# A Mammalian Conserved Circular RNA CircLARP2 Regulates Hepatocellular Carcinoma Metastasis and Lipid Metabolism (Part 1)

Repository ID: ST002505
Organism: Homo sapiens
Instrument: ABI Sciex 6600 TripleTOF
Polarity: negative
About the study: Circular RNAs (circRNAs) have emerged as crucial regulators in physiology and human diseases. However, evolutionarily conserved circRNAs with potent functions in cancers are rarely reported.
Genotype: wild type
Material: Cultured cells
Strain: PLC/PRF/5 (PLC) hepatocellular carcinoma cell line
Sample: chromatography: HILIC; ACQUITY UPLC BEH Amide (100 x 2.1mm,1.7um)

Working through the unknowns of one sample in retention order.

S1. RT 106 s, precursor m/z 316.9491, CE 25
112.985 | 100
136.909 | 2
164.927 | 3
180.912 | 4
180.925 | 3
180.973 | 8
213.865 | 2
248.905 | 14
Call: Reads as inorganic or metal-containing ion. Estimated probability 0.80.

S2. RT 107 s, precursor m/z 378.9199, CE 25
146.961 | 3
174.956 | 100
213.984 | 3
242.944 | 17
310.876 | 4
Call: Reads as inorganic or metal-containing ion. Estimated probability 0.80.

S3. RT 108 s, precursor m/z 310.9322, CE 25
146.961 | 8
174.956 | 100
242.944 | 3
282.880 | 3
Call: Reads as inorganic or metal-containing ion. Estimated probability 0.80.

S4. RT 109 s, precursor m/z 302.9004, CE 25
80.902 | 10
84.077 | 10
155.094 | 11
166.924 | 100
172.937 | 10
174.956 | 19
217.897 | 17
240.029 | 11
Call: Reads as inorganic or metal-containing ion. A better scan would help confirm this. Estimated probability 0.78.

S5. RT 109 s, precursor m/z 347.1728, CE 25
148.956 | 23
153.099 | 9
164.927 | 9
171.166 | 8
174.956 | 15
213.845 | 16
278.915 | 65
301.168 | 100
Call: Best ion formula, uncertain: C16H27O8-. A better scan would help confirm this.

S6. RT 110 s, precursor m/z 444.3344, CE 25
151.148 | 10
210.132 | 10
255.234 | 100 = C16H31O2-
342.821 | 12
Call: Best ion formula, uncertain: C24H46NO6-. Estimated probability 0.77.

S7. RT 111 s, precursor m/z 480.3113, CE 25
224.070 | 9 = C7H15NO5P-
242.080 | 2
255.234 | 100 = C16H31O2-
480.312 | 28 = precursor
Call: Ion C23H47NO7P-, likely [M-H]- of C23H48NO7P; structure open. Estimated probability 0.99.
Possible structures for C23H48NO7P [M-H]- (probability): CCCCCCCCCCCCCCCC(=O)OCC(O)COP(=O)(O)OCCN(C)C 0.30; not listed 0.70

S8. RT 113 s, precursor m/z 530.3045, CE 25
84.957 | 3
174.955 | 4
224.070 | 12
255.234 | 60 = C16H31O2-
305.250 | 100
480.311 | 50
Call: Probably LPC 16:0, C24H50NO7P, as [M+Cl]-. Estimated probability 0.86. The spectrum may be mixed.

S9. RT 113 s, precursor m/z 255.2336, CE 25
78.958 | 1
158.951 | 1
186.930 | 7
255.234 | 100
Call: The ion is C16H31O2-. Possibly formed in the source.

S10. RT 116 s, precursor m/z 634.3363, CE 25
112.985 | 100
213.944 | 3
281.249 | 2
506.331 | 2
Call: The ion is C28H54NNaO11P-. This ion alone may not settle the call.

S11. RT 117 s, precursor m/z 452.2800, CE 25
196.038 | 9 = C5H11NO5P-
214.050 | 2
255.234 | 100 = C16H31O2-
452.280 | 29 = precursor
Call: Probably LPE 16:0, C21H44NO7P, as [M-H]-. Estimated probability 0.78.

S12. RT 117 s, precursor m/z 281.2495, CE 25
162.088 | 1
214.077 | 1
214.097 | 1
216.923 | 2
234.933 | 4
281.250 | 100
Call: The ion is C18H33O2-. Possibly formed in the source.

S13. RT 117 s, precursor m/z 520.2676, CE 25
94.898 | 3
192.929 | 3
196.038 | 13
214.177 | 6
214.198 | 7
255.234 | 100 = C16H31O2-
281.247 | 5 = C16H34NaO2-
452.280 | 81 = C21H43NO7P- (CHNaO2 lost)
Call: Tentatively the lipid LPE 16:0 (C21H44NO7P, [M-H+HCOONa]-). This ion alone may not settle the call. Estimated probability 0.64.

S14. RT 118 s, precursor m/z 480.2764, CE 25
224.070 | 8 = C7H15NO5P-
255.234 | 100 = C16H31O2-
Call: Ion C22H43NO8P-, likely [M-H]- of C22H44NO8P; structure open. Estimated probability 0.91. The spectrum may be mixed.
Possible structures for C22H44NO8P [M-H]- (probability): CCCCCCCCCCCCCCCC(=O)OCC(COP(=O)(O)OCCN)OC=O (in silico) 0.10; 1,2-diheptanoyl-glycero-3-phosphocholine, CCCCCCC(=O)OCC(COP(=O)([O-])OCC[N+](C)(C)C)OC(=O)CCCCCC 0.09; not listed 0.81

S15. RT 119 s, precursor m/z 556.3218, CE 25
217.980 | 5
224.070 | 7
240.969 | 4
281.250 | 100 = C18H33O2-
281.283 | 8
284.931 | 6
331.266 | 49
471.098 | 5
506.327 | 78
Call: Tentatively the lipid LPC 18:1 (C26H52NO7P, [M+Cl]-). Estimated probability 0.58.

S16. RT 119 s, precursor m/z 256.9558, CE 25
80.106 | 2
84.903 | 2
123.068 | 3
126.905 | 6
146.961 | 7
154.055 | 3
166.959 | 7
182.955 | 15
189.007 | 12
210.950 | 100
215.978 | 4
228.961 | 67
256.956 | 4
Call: Reads as inorganic or metal-containing ion. Estimated probability 0.80.

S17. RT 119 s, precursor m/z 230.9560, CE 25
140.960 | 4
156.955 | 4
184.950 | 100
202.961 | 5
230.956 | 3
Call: Reads as inorganic or metal-containing ion. Estimated probability 0.80.

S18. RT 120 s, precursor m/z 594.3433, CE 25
134.993 | 2
168.043 | 6 = C4H11NO4P-
270.076 | 7 = C8H17NO7P-
281.250 | 100 = C18H33O2-
302.940 | 2
534.322 | 31 = C26H49NO8P- (C2H4O2 lost)
548.268 | 6
Call: The ion is C28H53NO10P-. Likely class: Glycerophospholipids. Estimated probability 0.99.
Possible structures for C27H53NO8P [M+HCOO]- (probability): CCCCCCCCC=CCCCCCCCC(=O)OCC(COP(=O)(O)OCC[N+](C)(C)C)OC=O 0.23; CCCCCCCCC=CCCCCCCCC(=O)OC(COC=O)COP(=O)(O)OCC[N+](C)(C)C 0.08; not listed 0.69

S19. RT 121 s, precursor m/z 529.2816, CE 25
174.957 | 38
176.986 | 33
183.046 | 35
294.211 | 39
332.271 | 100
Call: Best ion formula, uncertain: C30H41O8-. A better scan would help confirm this.
